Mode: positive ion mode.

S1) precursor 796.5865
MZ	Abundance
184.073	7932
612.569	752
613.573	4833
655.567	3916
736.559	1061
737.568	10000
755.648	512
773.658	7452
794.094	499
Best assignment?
Tentative composition C45H83NO8P+. Likely class: Glycerophospholipids. Estimated probability 0.87. It comes off at 441 s.
Annotated peaks: 184.073 = C5H15NO4P+; 612.569 = C41H74NO2+; 613.573 = C38H77O5+; 655.567 = C43H75O4+; 736.559 = C43H79NO6P+ (loss of C2H4O2)

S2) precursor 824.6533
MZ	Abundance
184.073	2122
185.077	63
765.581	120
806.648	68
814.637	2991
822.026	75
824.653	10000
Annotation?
Tentative composition C48H91NO7P+. It comes off at 441 s.

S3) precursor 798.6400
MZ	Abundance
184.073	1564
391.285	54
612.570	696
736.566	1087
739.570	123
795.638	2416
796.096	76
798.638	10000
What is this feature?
Tentative composition C44H90NNaO7P+. This ion alone may not settle the call. Estimated probability 0.70. It comes off at 443 s.

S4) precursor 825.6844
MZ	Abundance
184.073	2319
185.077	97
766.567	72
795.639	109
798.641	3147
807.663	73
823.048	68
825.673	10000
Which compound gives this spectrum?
Tentative composition C48H94N2O6P+. It comes off at 443 s.

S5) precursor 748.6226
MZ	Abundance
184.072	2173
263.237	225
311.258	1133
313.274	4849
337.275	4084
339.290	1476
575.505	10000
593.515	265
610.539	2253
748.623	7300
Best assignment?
Probably PC O-34:0, C42H86NO7P, as [M+H]+. This scan alone may not settle the call. Estimated probability 0.75. It comes off at 451 s.
Annotated peaks: 184.072 = C5H15NO4P+; 311.258 = C19H35O3+; 313.274 = C19H37O3+; 339.290 = C21H39O3+; 748.623 = C42H87NO7P+ (precursor)

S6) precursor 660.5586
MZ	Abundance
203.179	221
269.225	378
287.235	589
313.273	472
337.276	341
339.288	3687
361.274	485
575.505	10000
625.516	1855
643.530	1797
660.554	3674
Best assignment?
Tentative composition C41H74NO5+. Likely class: Glycerolipids. Estimated probability 0.70. It comes off at 455 s.
Annotated peaks: 287.235 = C20H31O+; 313.273 = C19H37O3+; 339.288 = C21H39O3+; 361.274 = C23H37O3+; 625.516 = C41H69O4+ (loss of H2O + NH3); 643.530 = C41H71O5+ (loss of NH3); 660.554 = C41H74NO5+ (precursor)

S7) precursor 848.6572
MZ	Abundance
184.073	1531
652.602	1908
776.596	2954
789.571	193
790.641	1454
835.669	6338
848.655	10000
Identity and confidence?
Tentative composition C50H91NO7P+. This spectrum alone may not be enough to confirm it. Estimated probability 0.60. It comes off at 459 s.
Annotated peaks: 184.073 = C5H15NO4P+; 652.602 = C44H78NO2+; 776.596 = C46H83NO6P+ (loss of C4H8O); 790.641 = C48H89NO5P+ (loss of C2H2O2); 848.655 = C50H91NO7P+ (precursor)

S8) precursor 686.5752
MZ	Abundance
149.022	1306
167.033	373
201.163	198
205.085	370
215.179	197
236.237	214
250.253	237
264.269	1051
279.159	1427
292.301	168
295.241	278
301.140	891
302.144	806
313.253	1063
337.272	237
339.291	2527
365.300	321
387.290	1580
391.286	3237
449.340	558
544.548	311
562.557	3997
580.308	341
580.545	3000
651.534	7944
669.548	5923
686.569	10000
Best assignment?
Tentative composition C43H76NO5+. Likely class: Glycerolipids. Estimated probability 0.83. It comes off at 462 s.
Annotated peaks: 149.022 = C8H5O3+; 167.033 = C8H7O4+; 205.085 = C12H13O3+; 264.269 = C18H34N+; 279.159 = C16H23O4+; 313.253 = C22H33O+; 339.291 = C21H39O3+; 387.290 = C25H39O3+; 391.286 = C24H39O4+; 562.557 = C37H72NO2+; 580.545 = C40H70NO+; 651.534 = C43H71O4+ (loss of H2O + NH3); 669.548 = C43H73O5+ (loss of NH3); 686.569 = C43H76NO5+ (precursor)

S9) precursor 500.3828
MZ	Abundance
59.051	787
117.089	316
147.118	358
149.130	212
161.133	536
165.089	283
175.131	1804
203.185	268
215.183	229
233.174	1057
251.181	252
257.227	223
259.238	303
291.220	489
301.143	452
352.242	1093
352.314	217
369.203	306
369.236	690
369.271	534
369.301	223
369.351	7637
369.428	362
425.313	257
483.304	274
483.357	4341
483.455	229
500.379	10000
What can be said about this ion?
Ranked ion formulas (unconfirmed): C30H50N3O3+, score 0.31; C28H51N3NaO3+, score 0.16. It comes off at 471 s.

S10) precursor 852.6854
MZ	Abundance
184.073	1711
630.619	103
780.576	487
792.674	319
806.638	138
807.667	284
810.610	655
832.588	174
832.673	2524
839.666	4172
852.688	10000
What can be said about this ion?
Tentative composition C50H95NO7P+. This scan alone may not settle the call. It comes off at 475 s.

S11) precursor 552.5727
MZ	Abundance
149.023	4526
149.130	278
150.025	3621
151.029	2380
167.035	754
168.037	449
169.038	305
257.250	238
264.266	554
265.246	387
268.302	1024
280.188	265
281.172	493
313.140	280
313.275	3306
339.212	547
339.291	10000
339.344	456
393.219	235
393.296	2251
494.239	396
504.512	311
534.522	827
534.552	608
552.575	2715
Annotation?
Tentative composition C36H74NO2+. Some main peaks are unassigned, so the spectrum may be mixed. It comes off at 478 s.

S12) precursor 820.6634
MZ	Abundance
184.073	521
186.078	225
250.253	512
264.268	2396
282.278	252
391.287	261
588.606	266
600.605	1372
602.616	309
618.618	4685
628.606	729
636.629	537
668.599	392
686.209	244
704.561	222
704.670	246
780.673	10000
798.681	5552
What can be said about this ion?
C47H91NNaO8+; most likely C47H91NO8 as [M+Na]+. No structure assigned. Estimated probability 0.89. It comes off at 487 s.
Annotated peaks: 250.253 = C17H32N+; 628.606 = C42H78NO2+; 636.629 = C41H82NO3+

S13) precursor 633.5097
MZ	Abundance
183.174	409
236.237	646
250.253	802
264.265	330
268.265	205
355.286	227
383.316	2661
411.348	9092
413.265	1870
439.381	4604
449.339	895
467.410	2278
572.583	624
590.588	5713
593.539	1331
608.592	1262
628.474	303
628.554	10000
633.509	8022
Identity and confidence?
Tentative composition C37H70NaO6+. It comes off at 492 s.

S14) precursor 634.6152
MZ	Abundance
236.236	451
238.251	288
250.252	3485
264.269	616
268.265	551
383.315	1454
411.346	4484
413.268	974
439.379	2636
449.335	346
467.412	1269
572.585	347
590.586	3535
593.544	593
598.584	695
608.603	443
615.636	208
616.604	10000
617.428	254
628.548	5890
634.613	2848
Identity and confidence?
A weak lead: Cer 41:2;O2, C41H79NO3, [M+H]+. Estimated probability 0.58. It comes off at 492 s.
Annotated peaks: 236.236 = C16H30N+; 250.252 = C17H32N+; 264.269 = C18H34N+; 268.265 = C17H34NO+; 590.586 = C39H76NO2+ (loss of C2H4O); 616.604 = C41H78NO2+ (loss of H2O); 634.613 = C41H80NO3+ (precursor)

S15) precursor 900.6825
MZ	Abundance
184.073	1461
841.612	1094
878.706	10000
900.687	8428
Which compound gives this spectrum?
Tentative composition C52H96NNaO7P+. This ion alone may not settle the call. It comes off at 493 s.

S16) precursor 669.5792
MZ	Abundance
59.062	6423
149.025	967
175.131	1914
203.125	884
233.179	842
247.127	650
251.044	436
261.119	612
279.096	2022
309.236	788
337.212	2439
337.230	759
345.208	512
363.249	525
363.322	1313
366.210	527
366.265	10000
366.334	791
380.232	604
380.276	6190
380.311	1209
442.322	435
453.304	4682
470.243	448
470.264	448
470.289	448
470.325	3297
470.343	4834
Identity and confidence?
The ion is C39H77N2O6+. This ion alone may not settle the call. It comes off at 495 s.

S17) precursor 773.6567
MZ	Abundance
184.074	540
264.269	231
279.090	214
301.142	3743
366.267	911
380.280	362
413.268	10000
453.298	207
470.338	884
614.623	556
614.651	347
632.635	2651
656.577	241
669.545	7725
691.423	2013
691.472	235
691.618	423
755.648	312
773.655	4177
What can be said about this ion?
Tentative composition C44H90N2O6P+. It comes off at 495 s.

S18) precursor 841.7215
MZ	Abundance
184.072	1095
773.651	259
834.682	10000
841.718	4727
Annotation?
Tentative composition C49H98N2O6P+. This scan alone may not settle the call. Some main peaks are unassigned, so the spectrum may be mixed. It comes off at 496 s.

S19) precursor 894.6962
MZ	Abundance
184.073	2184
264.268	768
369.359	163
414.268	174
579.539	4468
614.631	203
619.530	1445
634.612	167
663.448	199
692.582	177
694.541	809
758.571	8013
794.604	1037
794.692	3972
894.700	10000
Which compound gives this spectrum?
A weak lead: PC 44:3;O, C52H98NO9P, [M+H-H2O]+. Estimated probability 0.63. It comes off at 503 s.
Annotated peaks: 184.073 = C5H15NO4P+; 264.268 = C18H34N+; 619.530 = C39H71O5+; 694.541 = C37H77NO8P+; 758.571 = C42H81NO8P+; 794.604 = C46H85NO7P+; 894.700 = C52H97NO8P+ (precursor)

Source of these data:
Run type: pooled QC
Method: QTOF positive mode
Dataset: Metabolomics Workbench ST000681 - GNPS - Retinal tissue knockout to study efflux of cholesterol (AGCA1/G1 double KO - TY and LysM cre)
